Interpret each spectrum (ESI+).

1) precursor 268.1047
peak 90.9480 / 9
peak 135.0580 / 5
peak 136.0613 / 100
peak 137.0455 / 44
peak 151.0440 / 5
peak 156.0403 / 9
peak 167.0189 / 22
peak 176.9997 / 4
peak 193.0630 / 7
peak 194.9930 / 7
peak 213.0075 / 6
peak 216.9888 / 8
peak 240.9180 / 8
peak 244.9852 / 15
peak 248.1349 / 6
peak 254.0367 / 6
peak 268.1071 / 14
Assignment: [M+H]+ of C10H13N5O4; a weak lead is Adenosine, Nc1ncnc2c1ncn2C1OC(CO)C(O)C1O or something close to it. A better scan would help confirm this. Retention 0.5 min.
Candidates for C10H13N5O4 [M+H]+, with the chance of each: Adenosine, Nc1ncnc2c1ncn2C1OC(CO)C(O)C1O: 0.31; 2-(6-aminopurin-9-yl)-5-methoxyoxolane-3,4-diol, COC1OC(n2cnc3c(N)ncnc32)C(O)C1O: 0.12; 2-(6-aminopurin-9-yl)-2-(hydroxymethyl)oxolane-3,4-diol, Nc1ncnc2c1ncn2C1(CO)OCC(O)C1O: 0.03; 2-(6-aminopurin-9-yl)oxane-3,4,5-triol, Nc1ncnc2c1ncn2C1OCC(O)C(O)C1O: 0.03; none of these: 0.51
Annotated peaks: 136.0613: C5H6N5+; 137.0455: C5H5N4O+; 156.0403: C5H6N3O3+; 167.0189: C5H3N4O3+

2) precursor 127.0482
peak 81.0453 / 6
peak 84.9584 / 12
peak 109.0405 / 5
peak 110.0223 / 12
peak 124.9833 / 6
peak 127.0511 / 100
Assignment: Likely inorganic or metal-containing ion. A better scan would help confirm this. Retention 0.5 min.

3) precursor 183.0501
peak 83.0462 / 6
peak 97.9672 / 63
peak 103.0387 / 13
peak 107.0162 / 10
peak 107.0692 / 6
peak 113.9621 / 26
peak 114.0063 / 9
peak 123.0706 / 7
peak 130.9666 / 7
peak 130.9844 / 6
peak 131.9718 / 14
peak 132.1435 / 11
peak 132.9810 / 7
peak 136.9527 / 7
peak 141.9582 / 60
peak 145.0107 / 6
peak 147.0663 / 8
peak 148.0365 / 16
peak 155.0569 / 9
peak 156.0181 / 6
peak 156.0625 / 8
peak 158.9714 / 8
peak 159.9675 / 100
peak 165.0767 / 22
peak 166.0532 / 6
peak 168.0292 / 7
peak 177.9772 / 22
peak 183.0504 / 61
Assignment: Likely inorganic or metal-containing ion. Retention 0.6 min.

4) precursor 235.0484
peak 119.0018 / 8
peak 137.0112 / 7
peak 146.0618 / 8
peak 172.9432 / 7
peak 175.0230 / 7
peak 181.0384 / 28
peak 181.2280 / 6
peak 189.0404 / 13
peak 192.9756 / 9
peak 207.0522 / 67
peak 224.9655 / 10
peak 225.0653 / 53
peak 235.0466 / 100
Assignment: Likely metal adduct ion. Retention 0.6 min.

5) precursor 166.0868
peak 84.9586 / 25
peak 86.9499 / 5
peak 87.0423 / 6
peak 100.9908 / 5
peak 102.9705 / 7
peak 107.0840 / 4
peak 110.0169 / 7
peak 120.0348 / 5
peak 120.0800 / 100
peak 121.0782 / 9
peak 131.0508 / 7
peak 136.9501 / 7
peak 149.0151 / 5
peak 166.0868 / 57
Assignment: Likely Phenylalanine, NC(Cc1ccccc1)C(=O)O (C9H11NO2, [M+H]+). Likely class: Carboxylic acids and derivatives. A better scan would help confirm this. Retention 0.7 min.
Candidates for C9H11NO2 [M+H]+, with the chance of each: Phenylalanine, NC(Cc1ccccc1)C(=O)O: 0.87; none of these: 0.13
Annotated peaks: 120.0800: C8H10N+ phenylalanine immonium; 166.0868: C9H12NO2+ precursor

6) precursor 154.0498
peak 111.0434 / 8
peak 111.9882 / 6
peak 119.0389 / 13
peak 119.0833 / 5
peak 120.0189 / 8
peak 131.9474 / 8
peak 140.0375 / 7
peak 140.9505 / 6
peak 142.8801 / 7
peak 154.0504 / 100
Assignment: Ion formula probably C7H8NO3+. Retention 0.9 min.

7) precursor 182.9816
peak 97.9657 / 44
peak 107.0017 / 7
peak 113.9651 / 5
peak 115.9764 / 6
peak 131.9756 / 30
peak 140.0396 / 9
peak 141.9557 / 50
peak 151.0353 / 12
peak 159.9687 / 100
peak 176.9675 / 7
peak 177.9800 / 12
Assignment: Likely inorganic or metal-containing ion. Retention 1.2 min.

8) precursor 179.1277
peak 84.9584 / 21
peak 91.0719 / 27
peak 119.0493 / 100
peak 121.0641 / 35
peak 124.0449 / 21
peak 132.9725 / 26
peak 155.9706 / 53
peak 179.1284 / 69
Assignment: Ion formula probably C8H19O4+. Retention 1.9 min.

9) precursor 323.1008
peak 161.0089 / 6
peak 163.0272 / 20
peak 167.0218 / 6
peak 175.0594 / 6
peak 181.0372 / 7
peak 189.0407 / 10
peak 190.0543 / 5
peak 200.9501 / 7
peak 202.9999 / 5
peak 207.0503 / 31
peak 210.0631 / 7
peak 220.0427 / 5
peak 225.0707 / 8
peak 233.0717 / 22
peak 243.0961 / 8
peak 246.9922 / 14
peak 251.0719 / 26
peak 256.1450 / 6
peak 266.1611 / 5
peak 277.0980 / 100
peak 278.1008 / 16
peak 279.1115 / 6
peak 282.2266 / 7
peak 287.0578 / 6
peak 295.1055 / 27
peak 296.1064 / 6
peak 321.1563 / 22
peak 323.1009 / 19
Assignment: Ion formula probably C11H20N2O7P+. A better scan would help confirm this. Retention 2.0 min.

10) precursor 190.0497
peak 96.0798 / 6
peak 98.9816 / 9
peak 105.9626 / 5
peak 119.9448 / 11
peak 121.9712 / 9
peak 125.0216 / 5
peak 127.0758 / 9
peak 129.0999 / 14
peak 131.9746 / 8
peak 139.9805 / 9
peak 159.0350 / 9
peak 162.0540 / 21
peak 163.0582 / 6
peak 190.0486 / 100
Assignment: Likely formula C10H7NO3 ([M+H]+, ion C10H8NO3+). Retention 2.0 min.

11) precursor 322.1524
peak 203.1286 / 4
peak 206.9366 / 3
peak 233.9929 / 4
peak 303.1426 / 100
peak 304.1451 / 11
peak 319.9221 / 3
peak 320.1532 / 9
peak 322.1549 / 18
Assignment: Ion formula probably C19H20N3O2+. Retention 2.1 min.

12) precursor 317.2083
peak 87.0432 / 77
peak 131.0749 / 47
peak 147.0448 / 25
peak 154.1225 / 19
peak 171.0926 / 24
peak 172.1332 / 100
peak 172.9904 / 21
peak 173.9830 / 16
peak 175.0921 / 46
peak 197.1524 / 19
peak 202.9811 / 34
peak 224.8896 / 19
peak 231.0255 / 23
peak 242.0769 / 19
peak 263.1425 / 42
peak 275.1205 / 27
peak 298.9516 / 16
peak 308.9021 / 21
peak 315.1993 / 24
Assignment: Fragments with one fitting formula: 154.1225 C9H16NO+, 87.0432 C4H7O2+. Retention 2.2 min.

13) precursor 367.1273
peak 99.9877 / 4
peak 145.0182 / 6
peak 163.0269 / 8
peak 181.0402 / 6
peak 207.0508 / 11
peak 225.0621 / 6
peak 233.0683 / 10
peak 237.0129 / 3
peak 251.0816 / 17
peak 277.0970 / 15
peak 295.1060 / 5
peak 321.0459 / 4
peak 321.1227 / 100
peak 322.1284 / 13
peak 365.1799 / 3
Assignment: Ion formula probably C20H19N2O5+. A better scan would help confirm this. Retention 2.2 min.
Annotated peaks: 207.0508: C10H9NO4+•; 277.0970: C17H13N2O2+ loss of C3H6O3; 295.1060: C17H15N2O3+ loss of C3H4O2; 321.1227: C19H17N2O3+ loss of CH2O2

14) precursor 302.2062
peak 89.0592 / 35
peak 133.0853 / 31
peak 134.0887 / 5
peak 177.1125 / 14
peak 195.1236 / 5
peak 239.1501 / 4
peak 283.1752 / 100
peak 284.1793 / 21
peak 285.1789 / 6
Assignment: Likely magnesium adduct ion: MgC16H31O2Na+. Retention 2.2 min.

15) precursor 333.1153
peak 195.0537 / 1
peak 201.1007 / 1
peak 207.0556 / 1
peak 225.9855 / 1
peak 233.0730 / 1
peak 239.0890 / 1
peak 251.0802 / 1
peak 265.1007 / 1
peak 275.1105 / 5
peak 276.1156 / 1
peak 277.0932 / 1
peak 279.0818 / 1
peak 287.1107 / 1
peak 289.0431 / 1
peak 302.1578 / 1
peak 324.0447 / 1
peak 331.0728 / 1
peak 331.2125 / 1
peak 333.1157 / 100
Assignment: Ion formula probably C12H22NaO9+. A better scan would help confirm this. Retention 2.3 min.

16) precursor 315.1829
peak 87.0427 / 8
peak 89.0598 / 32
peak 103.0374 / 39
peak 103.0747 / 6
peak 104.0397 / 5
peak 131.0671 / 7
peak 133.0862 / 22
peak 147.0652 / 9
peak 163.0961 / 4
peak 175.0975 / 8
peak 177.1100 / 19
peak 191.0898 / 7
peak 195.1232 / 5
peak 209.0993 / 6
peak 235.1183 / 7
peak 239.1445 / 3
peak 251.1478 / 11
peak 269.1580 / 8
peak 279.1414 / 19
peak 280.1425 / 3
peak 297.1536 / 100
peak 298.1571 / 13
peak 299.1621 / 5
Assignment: Likely magnesium adduct ion: MgC15H31O3S+. Retention 2.3 min.

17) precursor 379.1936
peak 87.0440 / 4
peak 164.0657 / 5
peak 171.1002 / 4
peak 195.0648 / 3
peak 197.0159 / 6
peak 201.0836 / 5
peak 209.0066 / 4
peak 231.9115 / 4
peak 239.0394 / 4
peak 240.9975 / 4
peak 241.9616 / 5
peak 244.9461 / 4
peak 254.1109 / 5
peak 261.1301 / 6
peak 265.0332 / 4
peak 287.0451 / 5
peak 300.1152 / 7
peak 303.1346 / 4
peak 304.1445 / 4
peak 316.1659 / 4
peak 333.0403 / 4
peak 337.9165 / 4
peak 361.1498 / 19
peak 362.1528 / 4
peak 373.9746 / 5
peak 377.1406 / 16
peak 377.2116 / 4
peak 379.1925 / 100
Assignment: Ion formula probably C15H32NaO9+. Another ion of the same compound would help confirm this. Retention 2.3 min.

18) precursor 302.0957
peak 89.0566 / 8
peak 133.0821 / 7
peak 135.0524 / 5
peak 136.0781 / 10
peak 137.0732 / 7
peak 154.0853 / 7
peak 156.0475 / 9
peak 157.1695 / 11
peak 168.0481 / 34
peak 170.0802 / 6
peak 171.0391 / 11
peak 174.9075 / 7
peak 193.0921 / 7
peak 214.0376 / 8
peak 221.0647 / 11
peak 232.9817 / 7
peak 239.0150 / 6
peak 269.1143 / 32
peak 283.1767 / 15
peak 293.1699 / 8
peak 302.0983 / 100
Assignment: Fragments with one fitting formula: 171.0391 C6H7N2O4+, 170.0802 C8H12NO3+. Retention 2.3 min.

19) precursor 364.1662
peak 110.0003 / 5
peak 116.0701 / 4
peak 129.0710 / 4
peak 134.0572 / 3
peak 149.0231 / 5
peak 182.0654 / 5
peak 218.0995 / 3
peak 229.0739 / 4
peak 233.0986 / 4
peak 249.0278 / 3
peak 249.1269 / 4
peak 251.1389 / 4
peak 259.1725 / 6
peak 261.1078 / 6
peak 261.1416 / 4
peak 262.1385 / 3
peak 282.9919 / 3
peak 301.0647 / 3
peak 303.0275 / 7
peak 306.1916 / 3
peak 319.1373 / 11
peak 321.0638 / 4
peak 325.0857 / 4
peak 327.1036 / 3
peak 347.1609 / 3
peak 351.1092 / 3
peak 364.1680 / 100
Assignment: Ion formula probably C21H22N3O3+. A better scan would help confirm this. Retention 2.4 min.

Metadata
Organism or sample type: Homo sapiens
Acquired on: maXis impact HD
Study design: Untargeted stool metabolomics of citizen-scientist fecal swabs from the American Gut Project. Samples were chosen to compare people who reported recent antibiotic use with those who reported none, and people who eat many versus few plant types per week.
Extract: 90% ethanol-water
Material: stool (fecal swab)
Method: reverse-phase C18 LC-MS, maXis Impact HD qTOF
Project: American Gut Phase 1 - Metabolomics
Accession: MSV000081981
